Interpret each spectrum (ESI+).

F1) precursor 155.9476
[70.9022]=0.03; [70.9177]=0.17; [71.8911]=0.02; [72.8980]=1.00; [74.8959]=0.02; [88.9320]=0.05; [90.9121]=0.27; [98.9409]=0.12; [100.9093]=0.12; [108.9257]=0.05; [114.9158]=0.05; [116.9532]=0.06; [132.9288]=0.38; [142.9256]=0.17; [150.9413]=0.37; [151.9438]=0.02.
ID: Likely inorganic or metal-containing ion. Retention time: 9.5 min.

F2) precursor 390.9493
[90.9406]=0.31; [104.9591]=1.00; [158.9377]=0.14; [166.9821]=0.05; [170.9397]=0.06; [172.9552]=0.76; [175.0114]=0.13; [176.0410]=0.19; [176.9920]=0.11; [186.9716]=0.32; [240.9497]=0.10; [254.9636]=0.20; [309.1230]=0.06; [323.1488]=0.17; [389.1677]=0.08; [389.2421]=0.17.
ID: Likely inorganic or metal-containing ion. Retention time: 8.0 min.

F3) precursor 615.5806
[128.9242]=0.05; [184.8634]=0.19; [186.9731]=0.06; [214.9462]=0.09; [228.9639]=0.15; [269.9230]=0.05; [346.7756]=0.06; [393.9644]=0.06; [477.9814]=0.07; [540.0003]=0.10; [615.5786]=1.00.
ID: Likely inorganic or metal-containing ion. Retention time: 6.5 min.

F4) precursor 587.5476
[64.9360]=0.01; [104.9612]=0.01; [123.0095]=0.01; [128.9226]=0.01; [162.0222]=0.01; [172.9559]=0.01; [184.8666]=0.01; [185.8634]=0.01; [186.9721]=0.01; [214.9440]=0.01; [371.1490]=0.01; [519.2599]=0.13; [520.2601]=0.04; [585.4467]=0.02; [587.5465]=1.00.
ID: Likely inorganic or metal-containing ion. This scan alone may not settle the call. Retention time: 7.1 min.

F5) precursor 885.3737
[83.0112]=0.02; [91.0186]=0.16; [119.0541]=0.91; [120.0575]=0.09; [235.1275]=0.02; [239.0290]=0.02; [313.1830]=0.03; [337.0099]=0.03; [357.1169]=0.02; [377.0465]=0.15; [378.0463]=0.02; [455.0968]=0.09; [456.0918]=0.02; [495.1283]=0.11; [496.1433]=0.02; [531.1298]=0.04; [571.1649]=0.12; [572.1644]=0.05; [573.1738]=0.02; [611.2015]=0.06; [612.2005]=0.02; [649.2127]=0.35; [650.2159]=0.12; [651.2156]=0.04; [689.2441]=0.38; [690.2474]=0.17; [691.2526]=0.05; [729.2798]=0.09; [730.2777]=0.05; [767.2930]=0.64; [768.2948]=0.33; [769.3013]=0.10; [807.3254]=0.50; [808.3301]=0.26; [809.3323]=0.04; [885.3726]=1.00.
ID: Ion formula probably C42H61O20+. Another ion of the same compound would help confirm this. Retention time: 6.6 min.
Peaks:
  455.0968 = C23H19O10+
  571.1649 = C25H31O15+
  611.2015 = C21H39O20+
  649.2127 = C31H37O15+
  729.2798 = C30H49O20+ loss of C12H12
  768.2948 = C40H48O15+•
  807.3254 = C36H55O20+ loss of C6H6
  885.3726 = C42H61O20+ precursor

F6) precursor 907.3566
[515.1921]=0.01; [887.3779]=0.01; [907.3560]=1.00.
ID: Ion formula probably C42H60NaO20+. This scan alone may not settle the call. Retention time: 6.6 min.

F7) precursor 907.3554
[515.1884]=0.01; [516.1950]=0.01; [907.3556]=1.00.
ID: Ion formula probably C42H60NaO20+. This scan alone may not settle the call. Retention time: 6.6 min.
Peaks:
  515.1884 = C25H32NaO10+
  516.1950 = C25H33NaO10+•
  907.3556 = C42H60NaO20+ precursor

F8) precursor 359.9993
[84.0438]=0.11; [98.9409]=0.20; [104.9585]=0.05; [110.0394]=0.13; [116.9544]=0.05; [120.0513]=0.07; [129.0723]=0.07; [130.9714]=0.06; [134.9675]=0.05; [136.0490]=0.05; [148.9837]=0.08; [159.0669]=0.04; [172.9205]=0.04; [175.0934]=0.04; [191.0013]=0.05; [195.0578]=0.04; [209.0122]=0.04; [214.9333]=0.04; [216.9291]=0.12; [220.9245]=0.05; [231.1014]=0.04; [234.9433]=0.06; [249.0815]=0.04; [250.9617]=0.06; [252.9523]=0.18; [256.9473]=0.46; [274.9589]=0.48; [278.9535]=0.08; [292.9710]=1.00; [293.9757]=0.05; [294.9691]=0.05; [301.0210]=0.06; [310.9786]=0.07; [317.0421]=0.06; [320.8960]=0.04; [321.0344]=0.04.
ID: Likely inorganic or metal-containing ion. Retention time: 9.7 min.

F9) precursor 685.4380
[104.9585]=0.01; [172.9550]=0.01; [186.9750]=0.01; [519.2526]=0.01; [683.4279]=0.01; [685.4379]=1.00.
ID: Ion formula probably C42H63NaO4P+. Another ion of the same compound would help confirm this. Retention time: 8.1 min.

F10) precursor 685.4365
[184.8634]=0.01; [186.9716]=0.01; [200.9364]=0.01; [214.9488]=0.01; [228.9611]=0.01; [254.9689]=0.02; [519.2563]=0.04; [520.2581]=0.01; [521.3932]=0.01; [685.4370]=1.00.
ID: Ion formula probably C42H63NaO4P+. Another ion of the same compound would help confirm this. Retention time: 6.9 min.

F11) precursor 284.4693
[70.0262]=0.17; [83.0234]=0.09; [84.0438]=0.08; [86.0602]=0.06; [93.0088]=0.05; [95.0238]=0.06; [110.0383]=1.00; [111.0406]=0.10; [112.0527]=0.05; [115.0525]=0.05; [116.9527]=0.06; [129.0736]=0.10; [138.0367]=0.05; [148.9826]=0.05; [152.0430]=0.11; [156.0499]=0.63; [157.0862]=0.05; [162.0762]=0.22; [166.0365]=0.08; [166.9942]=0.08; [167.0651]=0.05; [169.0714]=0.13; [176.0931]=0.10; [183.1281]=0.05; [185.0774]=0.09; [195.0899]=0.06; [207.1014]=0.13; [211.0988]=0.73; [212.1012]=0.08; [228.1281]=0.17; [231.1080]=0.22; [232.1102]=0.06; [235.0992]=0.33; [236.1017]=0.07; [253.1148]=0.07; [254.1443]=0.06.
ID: Low-mass fragments fit 84.0438 C4H6NO+, 83.0234 C3H3N2O+. No formula scored well. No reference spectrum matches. Retention time: 9.8 min.

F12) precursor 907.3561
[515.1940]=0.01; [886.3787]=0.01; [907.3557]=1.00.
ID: Ion formula probably C42H60NaO20+. This scan alone may not settle the call. Retention time: 6.6 min.
Peaks:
  515.1940 = C18H36NaO15+
  907.3557 = C42H60NaO20+ precursor

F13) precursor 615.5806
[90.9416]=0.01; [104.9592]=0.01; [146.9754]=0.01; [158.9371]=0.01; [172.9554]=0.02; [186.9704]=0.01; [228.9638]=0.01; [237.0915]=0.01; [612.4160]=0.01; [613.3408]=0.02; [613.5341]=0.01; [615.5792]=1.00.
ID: Likely inorganic or metal-containing ion. Retention time: 9.0 min.

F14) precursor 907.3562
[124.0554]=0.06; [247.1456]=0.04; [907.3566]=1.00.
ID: Ion formula probably C42H60NaO20+. This scan alone may not settle the call. Retention time: 6.7 min.

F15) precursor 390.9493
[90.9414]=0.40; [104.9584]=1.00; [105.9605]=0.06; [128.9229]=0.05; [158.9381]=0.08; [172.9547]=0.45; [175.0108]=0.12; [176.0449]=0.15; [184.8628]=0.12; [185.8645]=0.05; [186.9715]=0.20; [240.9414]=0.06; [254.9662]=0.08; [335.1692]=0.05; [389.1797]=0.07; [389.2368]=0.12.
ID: Likely inorganic or metal-containing ion. Retention time: 7.2 min.

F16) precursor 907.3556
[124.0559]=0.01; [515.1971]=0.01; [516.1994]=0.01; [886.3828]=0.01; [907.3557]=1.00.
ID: Ion formula probably C42H60NaO20+. This scan alone may not settle the call. Retention time: 6.6 min.

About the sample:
Source: Paenibacillus
MS platform: impact HD
Preparation in this study: Culture extracts by C18 SPE eluted with methanol; UltiMate 3000 UPLC, Kinetex C18 column (50x2.1 mm), Bruker maXis Impact Q-TOF, ESI positive mode.
Time: 48 h
Treatment: coffee extract
Material: bacterial culture extract
Medium: Nutrient Broth
Title: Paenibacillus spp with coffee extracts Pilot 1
